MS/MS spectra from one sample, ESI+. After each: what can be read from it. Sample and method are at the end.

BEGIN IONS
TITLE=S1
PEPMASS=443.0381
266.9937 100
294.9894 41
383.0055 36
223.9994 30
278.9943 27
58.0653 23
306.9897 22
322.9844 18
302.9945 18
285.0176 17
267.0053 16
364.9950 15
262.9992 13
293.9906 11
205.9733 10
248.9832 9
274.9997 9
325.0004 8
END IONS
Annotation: Precursor loses C6H8O6 to 267.0053. Small ions: 58.0653 C3H8N+. Energy setting: 25.

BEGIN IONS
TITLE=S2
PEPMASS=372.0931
196.0606 100 C9H10NO4+
121.0286 7 C7H5O2+
330.0066 5
END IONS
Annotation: Best ion formula, uncertain: C15H18NO10+. (p = 0.69). Energy setting: 10.
Ranked candidates for C15H17NO10 [M+H]+: salicyluric beta-glucuronide, O=C(CNC(=O)c1ccccc1O)OC1OC(C(=O)O)C(O)C(O)C1O (0.10); O=C(O)CNC(=O)c1ccccc1OC1OC(C(=O)O)C(O)C(O)C1O (0.04); something else (0.86)

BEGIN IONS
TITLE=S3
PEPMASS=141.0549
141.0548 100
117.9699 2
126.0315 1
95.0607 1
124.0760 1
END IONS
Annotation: Ion formula C7H9O3+; adduct and structure open. Energy setting: 15.

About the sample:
Source given for the study: Homo sapiens
Dataset: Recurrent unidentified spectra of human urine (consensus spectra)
